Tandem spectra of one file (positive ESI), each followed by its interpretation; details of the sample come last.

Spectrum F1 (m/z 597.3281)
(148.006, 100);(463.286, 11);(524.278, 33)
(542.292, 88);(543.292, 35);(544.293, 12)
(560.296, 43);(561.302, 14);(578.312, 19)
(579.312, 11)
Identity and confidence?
Composition C29H51NNaO8S+; not identified further. The selected precursor is its M+1 isotope peak. (p = 0.94). RT = 4.3 min

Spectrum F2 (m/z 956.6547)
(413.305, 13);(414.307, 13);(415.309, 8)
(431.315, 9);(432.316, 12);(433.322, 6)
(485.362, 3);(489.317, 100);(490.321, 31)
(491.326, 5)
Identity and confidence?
Ion formula probably C54H92NaO12+. The selected precursor is its M+1 isotope peak. (p = 0.67). RT = 5.1 min

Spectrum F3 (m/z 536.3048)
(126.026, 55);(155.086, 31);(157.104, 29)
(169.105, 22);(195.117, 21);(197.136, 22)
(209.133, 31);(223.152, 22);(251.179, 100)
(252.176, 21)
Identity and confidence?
Ion formula probably C29H46NO6S+. (p = 0.78). RT = 3.9 min.
Fragment ions: 155.086: C12H11+; 157.104: C9H17S+; 169.105: C10H17S+; 195.117: C15H15+; 197.136: C12H21S+; 209.133: C16H17+; 251.179: C19H23+; 252.176: C18H22N+

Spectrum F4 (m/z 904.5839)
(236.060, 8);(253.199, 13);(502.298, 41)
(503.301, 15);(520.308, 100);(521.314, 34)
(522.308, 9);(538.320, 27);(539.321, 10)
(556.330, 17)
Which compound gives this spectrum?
Ion formula probably C52H83NNaO10+. Another ion of the same compound would help confirm this. (p = 0.68). RT = 4.5 min.
Fragment ions: 253.199: C19H25+

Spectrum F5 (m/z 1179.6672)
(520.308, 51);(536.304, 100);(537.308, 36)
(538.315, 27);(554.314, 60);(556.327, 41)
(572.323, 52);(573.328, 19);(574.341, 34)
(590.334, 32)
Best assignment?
Ion formula probably C58H103N2O18S2+. Another ion of the same compound would help confirm this. Much of the strong signal is not assigned to this ion. RT = 4.1 min

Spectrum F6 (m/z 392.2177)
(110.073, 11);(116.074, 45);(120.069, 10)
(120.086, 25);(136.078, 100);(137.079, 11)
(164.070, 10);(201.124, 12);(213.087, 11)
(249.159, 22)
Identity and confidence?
Likely formula C20H29N3O5 ([M+H]+, ion C20H30N3O5+). (p = 0.77). RT = 2.6 min.
Fragment ions: 136.078: C8H10NO+; 164.070: C9H10NO2+; 201.124: C9H17N2O3+; 213.087: C9H13N2O4+; 249.159: C14H21N2O2+
Chance of each structure for C20H29N3O5 [M+H]+: Tyr-Ile-Pro, CCC(C)C(NC(=O)C(N)Cc1ccc(O)cc1)C(=O)N1CCCC1C(=O)O 0.15; Leu-Tyr-Pro, CC(C)CC(N)C(=O)NC(Cc1ccc(O)cc1)C(=O)N1CCCC1C(=O)O 0.15; Tyr-Leu-Pro, CC(C)CC(NC(=O)C(N)Cc1ccc(O)cc1)C(=O)N1CCCC1C(=O)O 0.14; Ile-Tyr-Pro, CCC(C)C(N)C(=O)NC(Cc1ccc(O)cc1)C(=O)N1CCCC1C(=O)O 0.10; other 0.46

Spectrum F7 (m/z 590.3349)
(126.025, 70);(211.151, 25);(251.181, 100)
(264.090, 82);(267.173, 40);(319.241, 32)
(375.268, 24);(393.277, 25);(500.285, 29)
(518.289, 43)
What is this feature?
Likely formula C29H51NO9S ([M+H]+, ion C29H52NO9S+). A better scan would help confirm this. (p = 0.76). RT = 3.8 min.
Fragment ions: 251.181: C19H23+; 267.173: C19H23O+; 319.241: C24H31+; 375.268: C27H35O+; 393.277: C27H37O2+; 518.289: C29H44NO5S+ (H8O4 lost)

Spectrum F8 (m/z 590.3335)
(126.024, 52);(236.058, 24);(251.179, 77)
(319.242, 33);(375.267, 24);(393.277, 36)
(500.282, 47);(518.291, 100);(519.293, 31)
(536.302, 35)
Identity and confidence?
Likely formula C29H51NO9S ([M+H]+, ion C29H52NO9S+). Likely class: Steroids and steroid derivatives. A better scan would help confirm this. (p = 0.90). RT = 4.0 min.
Fragment ions: 126.024: C2H8NO3S+; 251.179: C19H23+; 319.242: C24H31+; 375.267: C27H35O+; 393.277: C27H37O2+; 518.291: C29H44NO5S+ (H8O4 lost); 536.302: C29H46NO6S+ (3 H2O lost)

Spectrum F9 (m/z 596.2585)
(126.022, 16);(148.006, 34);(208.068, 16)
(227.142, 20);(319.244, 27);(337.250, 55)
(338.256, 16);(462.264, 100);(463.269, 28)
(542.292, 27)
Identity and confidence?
[M+H]+ of C26H45NO10S2; a weak lead is 3-Sulfocholyltaurine, CC(CCC(=O)NCCS(=O)(=O)O)C1CCC2C3C(O)CC4CC(OS(=O)(=O)O)CCC4(C)C3CC(O)C12C or something close to it. Likely class: Steroids and steroid derivatives. (p = 0.52). RT = 3.9 min.
Fragment ions: 126.022: C2H8NO3S+; 148.006: C4H6NO3S+; 227.142: C16H19O+; 337.250: C24H33O+
Chance of each structure for C26H45NO10S2 [M+H]+: 3-Sulfocholyltaurine, CC(CCC(=O)NCCS(=O)(=O)O)C1CCC2C3C(O)CC4CC(OS(=O)(=O)O)CCC4(C)C3CC(O)C12C 0.40; CC(CCC(=O)NCCS(=O)(=O)O)C1CCC2C3C(OS(=O)(=O)O)CC4CC(O)CCC4(C)C3CC(O)C12C 0.13; CC(CCC(=O)NCCS(=O)(=O)O)C1CCC2C3C(OS(=O)(=O)O)C(O)C4CC(O)CCC4(C)C3CCC12C 0.06; other 0.41

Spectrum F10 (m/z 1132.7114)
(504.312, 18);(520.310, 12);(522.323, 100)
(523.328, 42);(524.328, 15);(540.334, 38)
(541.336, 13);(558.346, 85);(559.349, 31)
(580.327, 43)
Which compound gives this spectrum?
Composition C58H106N3O14S2+; not identified further. Another ion of the same compound would help confirm this. Much of the strong signal is not assigned to this ion. RT = 4.9 min

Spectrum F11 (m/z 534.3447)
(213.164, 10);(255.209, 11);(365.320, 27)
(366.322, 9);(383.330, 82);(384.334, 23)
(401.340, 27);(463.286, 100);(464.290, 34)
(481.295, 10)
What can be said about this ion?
Ion formula probably C27H52NO7S+. (p = 0.69). RT = 5.4 min.
Fragment ions: 213.164: C16H21+; 255.209: C19H27+; 463.286: C27H43O4S+ (H9NO3 lost); 481.295: C27H45O5S+ (2 H2O + NH3 lost)

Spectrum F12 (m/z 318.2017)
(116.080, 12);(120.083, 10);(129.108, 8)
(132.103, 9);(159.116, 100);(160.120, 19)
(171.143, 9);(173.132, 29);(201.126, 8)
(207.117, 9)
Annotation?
Likely formula C14H27N3O5 ([M+H]+, ion C14H28N3O5+). Likely class: Carboxylic acids and derivatives. (p = 0.79). RT = 2.3 min.
Fragment ions: 116.080: C4H10N3O+; 132.103: C6H14NO2+; 159.116: C12H15+; 173.132: C13H17+; 201.126: C9H17N2O3+

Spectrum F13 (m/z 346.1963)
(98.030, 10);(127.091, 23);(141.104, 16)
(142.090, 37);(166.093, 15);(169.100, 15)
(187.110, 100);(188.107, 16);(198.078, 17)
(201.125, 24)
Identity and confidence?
Likely formula C15H27N3O6 ([M+H]+, ion C15H28N3O6+). A better scan would help confirm this. (p = 0.91). RT = 2.3 min.
Fragment ions: 141.104: C7H13N2O+; 169.100: C13H13+; 187.110: C8H15N2O3+; 188.107: C12H14NO+; 198.078: C9H12NO4+; 201.125: C9H17N2O3+

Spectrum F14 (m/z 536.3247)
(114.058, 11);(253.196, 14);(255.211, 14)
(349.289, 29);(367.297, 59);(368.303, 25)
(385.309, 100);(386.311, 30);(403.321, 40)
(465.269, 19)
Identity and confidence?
Composition C26H50NO8S+; not identified further. RT = 4.5 min

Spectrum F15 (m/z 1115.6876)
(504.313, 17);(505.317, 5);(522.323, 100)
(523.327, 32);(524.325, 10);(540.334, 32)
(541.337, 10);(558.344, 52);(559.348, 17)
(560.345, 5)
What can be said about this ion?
Composition C58H103N2O14S2+; not identified further. Much of the strong signal is not assigned to this ion. RT = 4.8 min

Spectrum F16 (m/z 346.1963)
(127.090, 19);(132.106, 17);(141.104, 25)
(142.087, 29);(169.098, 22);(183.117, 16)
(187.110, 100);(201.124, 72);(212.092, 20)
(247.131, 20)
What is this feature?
Ion formula probably C15H28N3O6+. A better scan would help confirm this. (p = 0.72). RT = 2.4 min.
Fragment ions: 141.104: C7H13N2O+; 142.087: C7H12NO2+; 169.098: C8H13N2O2+; 183.117: C14H15+; 187.110: C8H15N2O3+; 201.124: C9H17N2O3+; 212.092: C10H14NO4+; 247.131: C10H19N2O5+ (C5H9NO lost)
Chance of each structure for C15H27N3O6 [M+H]+: Val-Asp-Ile, CCC(C)C(NC(=O)C(CC(=O)O)NC(=O)C(N)C(C)C)C(=O)O 0.20; Leu-Asp-Val, CC(C)CC(N)C(=O)NC(CC(=O)O)C(=O)NC(C(=O)O)C(C)C 0.08; Val-Asp-Leu, CC(C)CC(NC(=O)C(CC(=O)O)NC(=O)C(N)C(C)C)C(=O)O 0.03; Ile-Asp-Val, CCC(C)C(N)C(=O)NC(CC(=O)O)C(=O)NC(C(=O)O)C(C)C 0.03; other 0.66

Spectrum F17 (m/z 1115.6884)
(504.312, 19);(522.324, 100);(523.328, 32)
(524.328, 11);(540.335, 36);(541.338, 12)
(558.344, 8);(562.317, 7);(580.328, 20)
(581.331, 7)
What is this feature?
Composition C58H103N2O14S2+; not identified further. Another ion of the same compound would help confirm this. Much of the strong signal is not assigned to this ion. RT = 4.7 min

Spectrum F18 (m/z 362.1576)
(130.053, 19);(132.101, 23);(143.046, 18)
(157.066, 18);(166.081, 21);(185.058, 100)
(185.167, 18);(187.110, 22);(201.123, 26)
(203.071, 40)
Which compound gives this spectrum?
No confident formula. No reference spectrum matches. RT = 0.8 min

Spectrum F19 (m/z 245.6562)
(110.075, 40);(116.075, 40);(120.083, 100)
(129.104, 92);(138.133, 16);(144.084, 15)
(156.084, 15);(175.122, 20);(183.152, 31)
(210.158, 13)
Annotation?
No confident formula. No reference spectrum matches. RT = 3.4 min

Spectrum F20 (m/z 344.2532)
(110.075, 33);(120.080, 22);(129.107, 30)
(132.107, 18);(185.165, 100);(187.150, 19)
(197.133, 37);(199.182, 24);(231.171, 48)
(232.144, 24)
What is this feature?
Ion formula probably C17H34N3O4+. A better scan would help confirm this. RT = 3.1 min

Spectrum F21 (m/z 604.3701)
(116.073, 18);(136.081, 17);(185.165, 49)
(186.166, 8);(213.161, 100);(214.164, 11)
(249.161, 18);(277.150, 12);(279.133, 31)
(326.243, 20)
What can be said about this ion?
Likely formula C31H49N5O7 ([M+H]+, ion C31H50N5O7+). (p = 0.88). RT = 3.6 min.
Fragment ions: 185.165: C10H21N2O+; 213.161: C11H21N2O2+; 249.161: C14H21N2O2+; 277.150: C10H21N4O5+

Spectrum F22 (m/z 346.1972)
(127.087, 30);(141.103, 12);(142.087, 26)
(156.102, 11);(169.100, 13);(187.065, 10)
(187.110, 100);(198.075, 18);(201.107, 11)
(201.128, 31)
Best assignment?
Ion formula probably C15H28N3O6+. A better scan would help confirm this. (p = 0.67). RT = 2.3 min.
Fragment ions: 127.087: C6H11N2O+; 141.103: C7H13N2O+; 142.087: C7H12NO2+; 156.102: C8H14NO2+; 169.100: C13H13+; 187.110: C8H15N2O3+; 201.128: C14H17O+
Chance of each structure for C15H27N3O6 [M+H]+: Val-Asp-Ile, CCC(C)C(NC(=O)C(CC(=O)O)NC(=O)C(N)C(C)C)C(=O)O 0.20; Leu-Asp-Val, CC(C)CC(N)C(=O)NC(CC(=O)O)C(=O)NC(C(=O)O)C(C)C 0.08; Val-Asp-Leu, CC(C)CC(NC(=O)C(CC(=O)O)NC(=O)C(N)C(C)C)C(=O)O 0.03; Ile-Asp-Val, CCC(C)C(N)C(=O)NC(CC(=O)O)C(=O)NC(C(=O)O)C(C)C 0.03; other 0.66

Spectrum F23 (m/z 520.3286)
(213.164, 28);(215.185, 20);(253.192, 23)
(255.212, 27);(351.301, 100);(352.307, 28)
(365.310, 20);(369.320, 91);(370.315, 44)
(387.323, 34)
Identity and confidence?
Ion formula probably C26H50NO7S+. (p = 0.58). RT = 5.2 min.
Fragment ions: 213.164: C16H21+; 215.185: C13H27S+; 369.320: C23H45OS+

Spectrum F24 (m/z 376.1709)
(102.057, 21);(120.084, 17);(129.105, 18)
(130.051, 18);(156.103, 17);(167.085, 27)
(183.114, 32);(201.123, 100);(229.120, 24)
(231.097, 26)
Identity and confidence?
Small ions: 102.057 C4H8NO2+. No confident formula. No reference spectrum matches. RT = 0.5 min

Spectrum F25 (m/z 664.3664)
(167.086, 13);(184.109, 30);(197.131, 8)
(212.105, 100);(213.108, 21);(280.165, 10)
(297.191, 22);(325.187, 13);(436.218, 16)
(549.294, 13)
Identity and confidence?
Ion formula probably C34H51N5NaO7+. Another ion of the same compound would help confirm this. (p = 0.51). RT = 3.7 min.
Fragment ions: 167.086: C13H11+

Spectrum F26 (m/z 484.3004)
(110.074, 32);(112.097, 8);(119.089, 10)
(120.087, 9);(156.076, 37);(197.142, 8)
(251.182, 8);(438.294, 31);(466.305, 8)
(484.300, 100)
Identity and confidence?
Losses from the precursor: CH2O2 to 438.294. Formula candidates: C28H42N3O2S+, score 0.09. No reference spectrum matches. RT = 3.8 min

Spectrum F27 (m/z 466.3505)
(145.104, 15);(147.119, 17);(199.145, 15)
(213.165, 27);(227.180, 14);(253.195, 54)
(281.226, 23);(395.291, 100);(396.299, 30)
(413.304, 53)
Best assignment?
Likely formula C27H44O5 ([M+NH4]+, ion C27H48NO5+). Likely class: Steroids and steroid derivatives. (p = 0.89). RT = 5.3 min.
Fragment ions: 147.119: C11H15+; 213.165: C16H21+; 227.180: C17H23+; 253.195: C19H25+; 395.291: C27H39O2+ (H9NO3 lost); 413.304: C27H41O3+ (2 H2O + NH3 lost)
Chance of each structure for C27H44O5 [M+NH4]+: CC(=CCCC(C)C1CCC2C3C(O)CC4CC(O)CCC4(C)C3CC(O)C12C)C(=O)O 0.31; C=CCC1C(O)C2C(CC(O)C3(C)C(C(C)CCC(=O)O)CCC23)C2(C)CCC(O)CC12 0.07; other 0.62

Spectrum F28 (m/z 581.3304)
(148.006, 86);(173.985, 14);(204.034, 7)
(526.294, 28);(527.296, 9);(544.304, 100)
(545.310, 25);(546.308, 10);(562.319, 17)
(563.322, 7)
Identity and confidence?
Ion formula probably C29H51NNaO7S+. The selected precursor is its M+1 isotope peak. (p = 0.82). RT = 4.9 min

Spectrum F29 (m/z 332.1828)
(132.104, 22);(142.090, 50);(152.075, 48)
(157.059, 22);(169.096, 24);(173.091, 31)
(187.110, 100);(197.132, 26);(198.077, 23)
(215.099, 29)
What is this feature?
Small ions: 132.104 C6H14NO2+. No confident formula. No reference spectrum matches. RT = 0.9 min

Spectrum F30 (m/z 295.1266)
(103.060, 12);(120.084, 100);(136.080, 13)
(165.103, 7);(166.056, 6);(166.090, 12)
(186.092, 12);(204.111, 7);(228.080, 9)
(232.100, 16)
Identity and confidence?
Ion formula probably C14H19N2O5+. Much of the strong signal is not assigned to this ion. RT = 1.2 min

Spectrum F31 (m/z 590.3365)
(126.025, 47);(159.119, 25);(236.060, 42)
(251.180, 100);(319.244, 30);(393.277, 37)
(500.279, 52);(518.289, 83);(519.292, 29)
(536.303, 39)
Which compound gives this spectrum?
Ion formula probably C29H52NO9S+. Another ion of the same compound would help confirm this. (p = 0.56). RT = 3.7 min.
Fragment ions: 159.119: C12H15+; 236.060: C8H14NO5S+; 251.180: C19H23+; 393.277: C27H37O2+; 500.279: C29H42NO4S+ (H10O5 lost); 518.289: C29H44NO5S+ (H8O4 lost); 536.303: C29H46NO6S+ (3 H2O lost)

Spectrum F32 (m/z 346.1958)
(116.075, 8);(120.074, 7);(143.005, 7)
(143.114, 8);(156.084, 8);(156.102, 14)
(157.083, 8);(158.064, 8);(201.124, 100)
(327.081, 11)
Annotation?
Likely formula C15H27N3O6 ([M+H]+, ion C15H28N3O6+). A better scan would help confirm this. (p = 0.83). RT = 2.0 min.
Fragment ions: 156.102: C8H14NO2+; 201.124: C9H17N2O3+

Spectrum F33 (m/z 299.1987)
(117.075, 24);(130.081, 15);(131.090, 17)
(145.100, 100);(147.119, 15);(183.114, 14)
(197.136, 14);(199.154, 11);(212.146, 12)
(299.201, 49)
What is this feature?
Composition C20H27O2+; not identified further. A better scan would help confirm this. RT = 5.2 min

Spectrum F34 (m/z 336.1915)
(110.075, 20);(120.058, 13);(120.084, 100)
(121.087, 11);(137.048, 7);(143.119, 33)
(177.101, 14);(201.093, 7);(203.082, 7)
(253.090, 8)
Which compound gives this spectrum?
Ion formula probably C17H26N3O4+. Much of the strong signal is not assigned to this ion. RT = 3.4 min

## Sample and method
Source given for the study: animalia
MS platform: maXis
Preparation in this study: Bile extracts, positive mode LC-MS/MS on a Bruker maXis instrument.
Material: bile
Method: positive mode LC-MS/MS, maXis
Dataset: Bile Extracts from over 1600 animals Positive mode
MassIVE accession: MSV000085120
